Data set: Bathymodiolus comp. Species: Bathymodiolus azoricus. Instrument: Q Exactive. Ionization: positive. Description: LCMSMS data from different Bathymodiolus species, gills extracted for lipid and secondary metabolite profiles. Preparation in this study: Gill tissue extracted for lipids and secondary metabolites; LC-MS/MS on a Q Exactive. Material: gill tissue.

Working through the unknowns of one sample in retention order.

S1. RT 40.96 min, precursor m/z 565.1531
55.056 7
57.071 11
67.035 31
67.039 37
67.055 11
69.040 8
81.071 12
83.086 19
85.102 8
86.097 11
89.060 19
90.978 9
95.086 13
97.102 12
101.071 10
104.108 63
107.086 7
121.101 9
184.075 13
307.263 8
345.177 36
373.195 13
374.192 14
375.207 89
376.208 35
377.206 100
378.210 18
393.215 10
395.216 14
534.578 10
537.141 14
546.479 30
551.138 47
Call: Low-mass fragments fit 121.101 C9H13+, 107.086 C8H11+, 104.108 C5H14NO+, 101.071 C4H9N2O+, 97.102 C7H13+, 95.086 C7H11+, 89.060 C4H9O2+, 86.097 C5H12N+, 85.102 C6H13+, 81.071 C6H9+, 67.055 C5H7+. No formula scored well. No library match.

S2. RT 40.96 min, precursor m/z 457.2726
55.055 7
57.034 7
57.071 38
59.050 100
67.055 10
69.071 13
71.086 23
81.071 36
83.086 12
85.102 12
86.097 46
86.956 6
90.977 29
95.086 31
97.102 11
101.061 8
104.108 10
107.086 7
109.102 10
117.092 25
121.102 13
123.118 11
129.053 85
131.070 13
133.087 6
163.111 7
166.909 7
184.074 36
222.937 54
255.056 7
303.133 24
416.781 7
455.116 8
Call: Low-mass fragments fit 133.087 C6H13O3+, 131.070 C6H11O3+, 123.118 C9H15+, 121.102 C9H13+, 117.092 C6H13O2+, 109.102 C8H13+, 107.086 C8H11+, 104.108 C5H14NO+, 101.061 C5H9O2+, 97.102 C7H13+, 95.086 C7H11+, 85.102 C6H13+, 83.086 C6H11+, 81.071 C6H9+, 71.086 C5H11+, 69.071 C5H9+, 67.055 C5H7+. No formula scored well. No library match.

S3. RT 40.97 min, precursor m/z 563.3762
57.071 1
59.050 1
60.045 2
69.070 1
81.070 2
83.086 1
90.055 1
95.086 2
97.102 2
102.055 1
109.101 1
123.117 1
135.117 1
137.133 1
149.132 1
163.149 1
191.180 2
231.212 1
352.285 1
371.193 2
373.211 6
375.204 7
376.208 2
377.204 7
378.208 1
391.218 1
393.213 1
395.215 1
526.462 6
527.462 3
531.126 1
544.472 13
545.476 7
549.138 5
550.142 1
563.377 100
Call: Composition C27H56NaO10+; not identified further. Another ion of the same compound would help confirm this.

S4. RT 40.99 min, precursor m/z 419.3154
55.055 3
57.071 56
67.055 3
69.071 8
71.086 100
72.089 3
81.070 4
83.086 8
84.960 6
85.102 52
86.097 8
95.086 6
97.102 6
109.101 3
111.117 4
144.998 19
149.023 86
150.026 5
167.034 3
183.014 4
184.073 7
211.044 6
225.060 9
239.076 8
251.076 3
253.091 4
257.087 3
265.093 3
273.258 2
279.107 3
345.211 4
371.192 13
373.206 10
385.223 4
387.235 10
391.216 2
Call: Tentatively Diisononyl phthalate, CC(C)CCCCCCOC(=O)c1ccccc1C(=O)OCCCCCCC(C)C or a related isomer (C26H42O4, [M+H]+). Likely class: Benzene and substituted derivatives. (p = 0.68).
Assigned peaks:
  149.023 C8H5O3+
  97.102 C7H13+
  95.086 C7H11+
  85.102 C6H13+
  83.086 C6H11+
  81.070 C6H9+
  71.086 C5H11+
  69.071 C5H9+
  57.071 C4H9+
Chance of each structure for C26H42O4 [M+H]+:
  28% Diisononyl phthalate, CC(C)CCCCCCOC(=O)c1ccccc1C(=O)OCCCCCCC(C)C
  5% Dinonyl phthalate, CCCCCCCCCOC(=O)c1ccccc1C(=O)OCCCCCCCCC
  5% Bis(3,5,5-trimethylhexyl) phthalate, CC(CCOC(=O)c1ccccc1C(=O)OCCC(C)CC(C)(C)C)CC(C)(C)C
  4% Maxacalcitol, C=C1C(=CC=C2CCCC3(C)C2CCC3C(C)OCCC(C)(C)O)CC(O)CC1O
  58% something else

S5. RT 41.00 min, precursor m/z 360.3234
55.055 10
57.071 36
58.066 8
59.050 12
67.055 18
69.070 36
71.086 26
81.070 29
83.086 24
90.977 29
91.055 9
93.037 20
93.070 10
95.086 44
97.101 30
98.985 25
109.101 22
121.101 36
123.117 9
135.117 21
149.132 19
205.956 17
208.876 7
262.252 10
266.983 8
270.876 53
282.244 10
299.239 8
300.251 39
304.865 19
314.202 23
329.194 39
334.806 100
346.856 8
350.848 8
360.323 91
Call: Composition C22H43NNaO+; not identified further. Another ion of the same compound would help confirm this. (p = 0.97).
Assigned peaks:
  360.323 C22H43NNaO+ precursor
  262.252 C16H33NNa+ (loss of C6H10O)
  149.132 C11H17+
  135.117 C10H15+
  123.117 C9H15+
  121.101 C9H13+
  109.101 C8H13+
  97.101 C7H13+
  95.086 C7H11+
  93.070 C7H9+
  91.055 C7H7+
  83.086 C6H11+
  81.070 C6H9+
  71.086 C5H11+
  69.070 C5H9+
  67.055 C5H7+
  59.050 C3H7O+
  58.066 C3H8N+
  57.071 C4H9+
  55.055 C4H7+

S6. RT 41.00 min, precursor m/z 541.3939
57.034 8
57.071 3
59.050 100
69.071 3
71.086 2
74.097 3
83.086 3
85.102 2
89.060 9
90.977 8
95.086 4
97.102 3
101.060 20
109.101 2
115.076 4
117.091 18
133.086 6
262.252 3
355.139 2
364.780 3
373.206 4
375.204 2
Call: Tentatively PPG (9), CC(O)COC(C)COC(C)COC(C)COC(C)COC(C)COC(C)COC(C)COC(C)CO (C27H56O10, [M+H]+). Likely class: Organooxygen compounds. (p = 0.62).
Assigned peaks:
  133.086 C6H13O3+
  117.091 C6H13O2+
  101.060 C5H9O2+
  89.060 C4H9O2+
  59.050 C3H7O+
  57.034 C3H5O+
Chance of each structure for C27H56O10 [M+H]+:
  62% PPG (9), CC(O)COC(C)COC(C)COC(C)COC(C)COC(C)COC(C)COC(C)COC(C)CO
  38% something else

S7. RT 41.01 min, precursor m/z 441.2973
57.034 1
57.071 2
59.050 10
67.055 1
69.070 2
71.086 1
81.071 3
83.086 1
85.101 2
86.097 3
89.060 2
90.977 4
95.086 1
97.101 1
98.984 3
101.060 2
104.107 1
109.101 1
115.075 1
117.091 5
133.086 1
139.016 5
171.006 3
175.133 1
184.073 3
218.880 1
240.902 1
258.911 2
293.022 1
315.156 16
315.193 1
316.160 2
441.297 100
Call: Low-mass fragments fit 133.086 C6H13O3+, 117.091 C6H13O2+, 104.107 C5H14NO+, 101.060 C5H9O2+, 89.060 C4H9O2+, 86.097 C5H12N+, 85.101 C6H13+, 81.071 C6H9+, 71.086 C5H11+, 69.070 C5H9+, 59.050 C3H7O+, 57.071 C4H9+, 57.034 C3H5O+. No formula scored well. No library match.

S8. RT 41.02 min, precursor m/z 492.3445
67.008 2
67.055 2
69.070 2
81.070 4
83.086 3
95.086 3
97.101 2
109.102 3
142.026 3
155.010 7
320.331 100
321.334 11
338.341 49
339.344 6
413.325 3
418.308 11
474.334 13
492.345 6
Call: Probably LPE O-20:2, C25H50NO6P, as [M+H]+. (p = 0.87).
Assigned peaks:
  492.345 C25H51NO6P+ precursor
  474.334 C25H49NO5P+ (loss of H2O)
  418.308 C22H45NO4P+ (loss of C3H6O2)
  338.341 C22H44NO+
  320.331 C22H42N+
  155.010 C3H8O5P+
  81.070 C6H9+

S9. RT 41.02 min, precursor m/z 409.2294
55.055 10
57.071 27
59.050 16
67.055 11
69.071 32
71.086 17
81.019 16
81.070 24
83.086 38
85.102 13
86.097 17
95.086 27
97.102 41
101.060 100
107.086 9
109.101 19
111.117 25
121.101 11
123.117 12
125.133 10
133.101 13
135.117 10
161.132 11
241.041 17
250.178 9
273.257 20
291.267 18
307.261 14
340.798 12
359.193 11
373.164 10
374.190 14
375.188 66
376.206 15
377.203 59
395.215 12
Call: Mass differences fit CH4O to 377.203. Low-mass fragments fit 161.132 C12H17+, 135.117 C10H15+, 133.101 C10H13+, 125.133 C9H17+, 123.117 C9H15+, 121.101 C9H13+, 111.117 C8H15+, 109.101 C8H13+, 107.086 C8H11+, 101.060 C5H9O2+, 97.102 C7H13+, 95.086 C7H11+, 86.097 C5H12N+, 85.102 C6H13+, 83.086 C6H11+, 81.070 C6H9+, 71.086 C5H11+, 69.071 C5H9+, 67.055 C5H7+, 59.050 C3H7O+, 57.071 C4H9+, 55.055 C4H7+. Candidate ion formulas, none certain: C16H33N4O8+ (84% of fragment height). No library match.

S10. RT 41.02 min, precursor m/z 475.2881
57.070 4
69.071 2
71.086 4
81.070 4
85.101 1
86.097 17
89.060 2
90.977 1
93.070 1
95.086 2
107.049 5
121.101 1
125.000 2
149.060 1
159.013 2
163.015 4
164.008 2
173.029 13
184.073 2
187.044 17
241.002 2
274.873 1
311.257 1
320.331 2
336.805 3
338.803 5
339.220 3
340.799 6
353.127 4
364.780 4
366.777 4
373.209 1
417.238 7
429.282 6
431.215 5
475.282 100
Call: Low-mass fragments fit 121.101 C9H13+, 107.049 C7H7O+, 95.086 C7H11+, 93.070 C7H9+, 89.060 C4H9O2+, 86.097 C5H12N+, 85.101 C6H13+, 81.070 C6H9+, 71.086 C5H11+, 69.071 C5H9+, 57.070 C4H9+. No formula scored well. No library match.

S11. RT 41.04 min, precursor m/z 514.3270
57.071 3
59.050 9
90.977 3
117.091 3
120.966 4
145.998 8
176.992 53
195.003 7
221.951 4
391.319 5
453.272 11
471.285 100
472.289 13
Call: Probably LPE O-20:2, C25H50NO6P, as [M+Na]+. (p = 0.70).
Assigned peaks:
  471.285 C23H45NaO6P+ (loss of C2H5N)
  391.319 C23H44NaO3+
  195.003 C3H9NaO6P+
  176.992 C3H7NaO5P+
  145.998 C2H6NNaO3P+
  59.050 C3H7O+

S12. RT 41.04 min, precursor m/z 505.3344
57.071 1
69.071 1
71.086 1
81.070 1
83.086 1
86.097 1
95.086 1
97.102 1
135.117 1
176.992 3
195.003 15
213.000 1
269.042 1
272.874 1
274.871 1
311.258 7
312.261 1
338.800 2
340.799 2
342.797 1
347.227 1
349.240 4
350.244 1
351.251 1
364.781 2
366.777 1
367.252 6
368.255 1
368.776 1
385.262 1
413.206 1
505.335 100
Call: Composition C24H50NaO9+; not identified further. Another ion of the same compound would help confirm this.

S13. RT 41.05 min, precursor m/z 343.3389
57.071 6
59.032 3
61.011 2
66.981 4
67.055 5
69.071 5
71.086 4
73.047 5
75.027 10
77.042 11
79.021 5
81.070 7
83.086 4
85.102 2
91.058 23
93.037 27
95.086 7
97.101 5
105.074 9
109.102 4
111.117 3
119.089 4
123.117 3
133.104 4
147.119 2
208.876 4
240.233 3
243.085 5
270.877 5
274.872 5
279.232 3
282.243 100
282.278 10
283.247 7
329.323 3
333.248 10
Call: Low-mass fragments fit 97.101 C7H13+, 95.086 C7H11+, 81.070 C6H9+, 69.071 C5H9+, 57.071 C4H9+. No formula scored well. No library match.

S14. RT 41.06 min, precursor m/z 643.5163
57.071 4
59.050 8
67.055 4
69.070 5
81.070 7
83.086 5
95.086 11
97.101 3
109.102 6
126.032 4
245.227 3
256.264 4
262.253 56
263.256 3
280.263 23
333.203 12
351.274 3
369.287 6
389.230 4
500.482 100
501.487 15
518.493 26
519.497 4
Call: Tentatively CCCCCCCCCC=CCCC=CC(O)C(COP(=O)(O)CCN)NC(=O)CCCCCCCCCCCCCCC or a related isomer (C36H71N2O5P, [M+H]+). Likely class: Sphingolipids. (p = 0.52).
Assigned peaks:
  518.493 C34H64NO2+
  500.482 C34H62NO+
  262.253 C18H32N+
  256.264 C16H34NO+
  109.102 C8H13+
  95.086 C7H11+
  83.086 C6H11+
  81.070 C6H9+
  69.070 C5H9+
  67.055 C5H7+
  59.050 C3H7O+
Chance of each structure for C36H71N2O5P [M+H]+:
  38% CCCCCCCCCC=CCCC=CC(O)C(COP(=O)(O)CCN)NC(=O)CCCCCCCCCCCCCCC
  62% something else

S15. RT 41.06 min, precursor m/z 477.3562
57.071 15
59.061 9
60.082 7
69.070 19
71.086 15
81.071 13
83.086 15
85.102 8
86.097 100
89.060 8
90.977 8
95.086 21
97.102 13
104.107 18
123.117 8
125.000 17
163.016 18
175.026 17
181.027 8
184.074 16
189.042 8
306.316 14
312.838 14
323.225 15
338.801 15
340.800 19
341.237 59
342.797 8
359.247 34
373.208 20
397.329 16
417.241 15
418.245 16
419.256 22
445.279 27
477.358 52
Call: Low-mass fragments fit 123.117 C9H15+, 104.107 C5H14NO+, 97.102 C7H13+, 95.086 C7H11+, 89.060 C4H9O2+, 86.097 C5H12N+, 85.102 C6H13+, 83.086 C6H11+, 81.071 C6H9+, 71.086 C5H11+, 69.070 C5H9+, 60.082 C3H10N+, 59.061 C2H7N2+, 57.071 C4H9+. No formula scored well. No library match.

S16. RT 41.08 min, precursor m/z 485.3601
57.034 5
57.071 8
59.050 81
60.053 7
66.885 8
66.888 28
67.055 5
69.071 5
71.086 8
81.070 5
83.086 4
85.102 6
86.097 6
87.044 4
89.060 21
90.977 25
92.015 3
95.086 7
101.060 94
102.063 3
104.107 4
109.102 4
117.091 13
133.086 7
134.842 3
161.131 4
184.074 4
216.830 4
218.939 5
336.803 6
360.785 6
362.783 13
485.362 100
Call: Tentative composition C24H51O9+. The selected precursor is its M+2 isotope peak. (p = 0.52)
